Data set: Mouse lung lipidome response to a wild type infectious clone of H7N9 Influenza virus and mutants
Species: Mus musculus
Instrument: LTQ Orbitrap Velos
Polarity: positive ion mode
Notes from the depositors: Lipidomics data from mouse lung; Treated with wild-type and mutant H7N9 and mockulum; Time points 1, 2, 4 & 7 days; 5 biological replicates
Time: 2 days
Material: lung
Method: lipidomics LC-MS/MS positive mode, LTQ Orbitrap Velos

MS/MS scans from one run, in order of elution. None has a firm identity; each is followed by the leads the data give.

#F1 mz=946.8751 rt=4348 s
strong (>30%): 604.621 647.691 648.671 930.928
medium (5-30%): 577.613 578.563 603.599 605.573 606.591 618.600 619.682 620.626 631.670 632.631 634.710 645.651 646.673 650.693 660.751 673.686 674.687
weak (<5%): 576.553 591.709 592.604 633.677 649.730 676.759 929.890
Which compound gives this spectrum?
Best ion formula, uncertain: C60H116NO6+.

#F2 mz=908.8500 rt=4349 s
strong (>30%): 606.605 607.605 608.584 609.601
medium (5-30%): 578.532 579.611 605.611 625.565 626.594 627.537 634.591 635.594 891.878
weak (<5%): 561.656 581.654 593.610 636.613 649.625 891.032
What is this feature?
Best ion formula, uncertain: C57H112NO6+. The selected precursor is its M+2 isotope peak.

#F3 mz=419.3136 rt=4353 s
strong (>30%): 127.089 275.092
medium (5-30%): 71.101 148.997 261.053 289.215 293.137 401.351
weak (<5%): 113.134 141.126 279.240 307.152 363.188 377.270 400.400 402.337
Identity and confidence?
Best ion formula, uncertain: C26H43O4+. Some main peaks are unassigned, so the spectrum may be mixed.

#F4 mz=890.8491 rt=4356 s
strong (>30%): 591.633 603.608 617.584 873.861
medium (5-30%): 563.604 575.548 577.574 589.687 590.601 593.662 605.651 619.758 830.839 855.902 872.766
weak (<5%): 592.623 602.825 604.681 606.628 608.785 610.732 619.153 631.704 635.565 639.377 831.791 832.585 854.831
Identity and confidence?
Best ion formula, uncertain: C57H112NO5+.

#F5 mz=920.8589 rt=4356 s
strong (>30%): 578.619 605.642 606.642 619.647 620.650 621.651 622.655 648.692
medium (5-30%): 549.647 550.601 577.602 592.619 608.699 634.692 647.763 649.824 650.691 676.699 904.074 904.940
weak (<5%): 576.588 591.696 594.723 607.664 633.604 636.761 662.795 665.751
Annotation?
Best ion formula, uncertain: C58H114NO6+.

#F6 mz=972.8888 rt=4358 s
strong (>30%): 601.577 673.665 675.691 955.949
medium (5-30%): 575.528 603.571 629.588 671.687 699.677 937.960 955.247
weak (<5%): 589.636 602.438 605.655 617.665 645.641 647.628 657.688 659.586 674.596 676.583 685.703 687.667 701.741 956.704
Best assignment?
Best ion formula, uncertain: C62H118NO6+. This scan alone may not settle the call.

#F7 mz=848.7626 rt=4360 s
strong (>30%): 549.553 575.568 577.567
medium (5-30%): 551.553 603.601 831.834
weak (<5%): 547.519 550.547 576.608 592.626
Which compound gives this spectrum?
The ion is C53H102NO6+. This scan alone may not settle the call.

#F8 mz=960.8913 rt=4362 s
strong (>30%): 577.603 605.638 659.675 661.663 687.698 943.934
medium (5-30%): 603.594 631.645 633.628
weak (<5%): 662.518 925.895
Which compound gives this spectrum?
Best ion formula, uncertain: C61H118NO6+.
